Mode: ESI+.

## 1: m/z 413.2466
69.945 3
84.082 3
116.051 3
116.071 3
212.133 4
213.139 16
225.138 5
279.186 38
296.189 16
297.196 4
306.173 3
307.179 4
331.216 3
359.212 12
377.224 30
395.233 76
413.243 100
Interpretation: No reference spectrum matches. Formula: undetermined. Elutes at 26.2 min.

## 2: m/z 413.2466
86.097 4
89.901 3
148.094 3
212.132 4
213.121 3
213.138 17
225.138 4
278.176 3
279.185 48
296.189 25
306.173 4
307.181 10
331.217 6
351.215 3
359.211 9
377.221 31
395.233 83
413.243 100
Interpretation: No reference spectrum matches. Formula: undetermined. Elutes at 26.2 min.

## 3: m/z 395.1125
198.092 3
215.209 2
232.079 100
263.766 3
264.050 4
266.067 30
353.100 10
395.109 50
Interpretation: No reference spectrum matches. Formula: undetermined. Elutes at 26.2 min.

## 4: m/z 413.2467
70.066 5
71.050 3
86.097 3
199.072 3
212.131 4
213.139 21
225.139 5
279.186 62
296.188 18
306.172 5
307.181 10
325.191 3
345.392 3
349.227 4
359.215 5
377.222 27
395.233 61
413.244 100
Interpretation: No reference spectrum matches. Formula: undetermined. By mass alone: 86.097 C5H12N+, 70.066 C4H8N+. Elutes at 26.3 min.

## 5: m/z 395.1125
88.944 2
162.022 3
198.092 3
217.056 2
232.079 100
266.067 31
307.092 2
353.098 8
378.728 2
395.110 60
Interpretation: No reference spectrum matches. Formula: undetermined. Elutes at 26.3 min.

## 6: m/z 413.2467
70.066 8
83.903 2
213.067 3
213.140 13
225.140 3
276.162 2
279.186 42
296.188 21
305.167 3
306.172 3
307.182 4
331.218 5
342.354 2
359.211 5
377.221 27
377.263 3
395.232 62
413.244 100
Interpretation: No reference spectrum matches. Formula: undetermined. By mass alone: 70.066 C4H8N+. Elutes at 26.3 min.

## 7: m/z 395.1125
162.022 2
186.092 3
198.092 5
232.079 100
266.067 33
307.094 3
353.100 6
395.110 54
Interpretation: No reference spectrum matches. Formula: undetermined. Elutes at 26.3 min.

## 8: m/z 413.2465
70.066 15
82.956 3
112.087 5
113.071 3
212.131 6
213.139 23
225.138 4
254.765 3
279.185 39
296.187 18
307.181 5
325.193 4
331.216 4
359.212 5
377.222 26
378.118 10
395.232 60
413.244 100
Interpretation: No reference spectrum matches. Formula: undetermined. By mass alone: 70.066 C4H8N+. Elutes at 26.3 min.

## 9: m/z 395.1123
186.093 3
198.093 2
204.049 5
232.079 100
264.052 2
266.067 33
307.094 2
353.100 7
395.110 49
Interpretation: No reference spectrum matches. Formula: undetermined. Elutes at 26.3 min.

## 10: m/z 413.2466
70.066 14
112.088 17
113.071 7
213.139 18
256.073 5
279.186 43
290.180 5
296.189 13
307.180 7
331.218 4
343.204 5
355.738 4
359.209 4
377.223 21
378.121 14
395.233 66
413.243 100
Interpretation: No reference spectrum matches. Formula: undetermined. By mass alone: 70.066 C4H8N+. Elutes at 26.3 min.

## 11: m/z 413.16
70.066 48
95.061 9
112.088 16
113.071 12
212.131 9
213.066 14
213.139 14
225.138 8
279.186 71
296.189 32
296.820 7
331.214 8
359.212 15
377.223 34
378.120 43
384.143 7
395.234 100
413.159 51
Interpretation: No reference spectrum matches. Formula: undetermined. By mass alone: 113.071 C5H9N2O+, 95.061 C5H7N2+, 70.066 C4H8N+. Elutes at 26.3 min.

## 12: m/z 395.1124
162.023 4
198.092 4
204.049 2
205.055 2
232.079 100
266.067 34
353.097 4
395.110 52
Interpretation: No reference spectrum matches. Formula: undetermined. Elutes at 26.4 min.

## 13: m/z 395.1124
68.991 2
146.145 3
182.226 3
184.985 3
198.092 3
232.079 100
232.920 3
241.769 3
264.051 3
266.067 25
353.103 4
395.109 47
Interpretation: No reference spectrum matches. Formula: undetermined. Elutes at 26.4 min.

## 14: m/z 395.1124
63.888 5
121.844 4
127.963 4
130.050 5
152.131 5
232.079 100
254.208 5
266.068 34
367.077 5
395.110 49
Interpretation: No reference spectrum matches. Formula: undetermined. Elutes at 26.4 min.

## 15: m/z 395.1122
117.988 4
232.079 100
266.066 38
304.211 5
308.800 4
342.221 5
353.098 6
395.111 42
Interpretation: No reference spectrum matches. Formula: undetermined. Elutes at 26.5 min.

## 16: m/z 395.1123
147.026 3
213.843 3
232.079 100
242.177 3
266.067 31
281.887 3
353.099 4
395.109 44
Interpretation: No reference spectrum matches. Formula: undetermined. Elutes at 26.5 min.

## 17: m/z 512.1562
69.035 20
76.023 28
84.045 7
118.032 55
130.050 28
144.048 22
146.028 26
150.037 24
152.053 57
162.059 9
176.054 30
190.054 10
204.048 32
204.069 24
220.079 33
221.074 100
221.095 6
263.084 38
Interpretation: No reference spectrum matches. Formula: undetermined. By mass alone: 130.050 C5H8NO3+, 84.045 C4H6NO+. Elutes at 26.5 min.

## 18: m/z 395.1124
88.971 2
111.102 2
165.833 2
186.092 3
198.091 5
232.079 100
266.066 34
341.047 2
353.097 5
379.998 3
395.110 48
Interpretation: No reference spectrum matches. Formula: undetermined. Elutes at 26.5 min.

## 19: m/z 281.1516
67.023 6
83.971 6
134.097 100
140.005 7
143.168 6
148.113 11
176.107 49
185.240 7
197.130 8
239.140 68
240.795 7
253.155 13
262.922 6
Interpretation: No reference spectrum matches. Formula: undetermined. Elutes at 26.5 min.

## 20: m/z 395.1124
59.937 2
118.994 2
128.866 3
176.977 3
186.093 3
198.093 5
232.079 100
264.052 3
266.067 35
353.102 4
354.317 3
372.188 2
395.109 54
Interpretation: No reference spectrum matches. Formula: undetermined. Elutes at 26.5 min.

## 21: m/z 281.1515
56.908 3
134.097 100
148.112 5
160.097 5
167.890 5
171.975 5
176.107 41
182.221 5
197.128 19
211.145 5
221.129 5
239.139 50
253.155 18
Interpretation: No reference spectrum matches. Formula: undetermined. Elutes at 26.6 min.

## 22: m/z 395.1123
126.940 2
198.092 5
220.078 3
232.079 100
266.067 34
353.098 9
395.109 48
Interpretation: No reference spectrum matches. Formula: undetermined. Elutes at 26.6 min.

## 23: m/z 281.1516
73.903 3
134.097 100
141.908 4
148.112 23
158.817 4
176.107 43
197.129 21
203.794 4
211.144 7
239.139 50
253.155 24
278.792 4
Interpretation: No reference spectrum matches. Formula: undetermined. Elutes at 26.6 min.

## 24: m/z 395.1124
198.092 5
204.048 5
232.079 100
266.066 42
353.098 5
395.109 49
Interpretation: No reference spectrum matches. Formula: undetermined. Elutes at 26.6 min.

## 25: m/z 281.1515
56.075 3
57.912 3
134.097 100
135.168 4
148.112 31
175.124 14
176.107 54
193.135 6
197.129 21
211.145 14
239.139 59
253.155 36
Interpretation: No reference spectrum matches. Formula: undetermined. Elutes at 26.6 min.

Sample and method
Species: Streptomyces coelicolor
Instrument: Diones UltiMate 3000
Preparation in this study: Crude extracts of Streptomyces coelicolor analysed by UPLC-MS/MS on a Dionex UltiMate 3000 system.
Data set: Streptomyces data August 2019
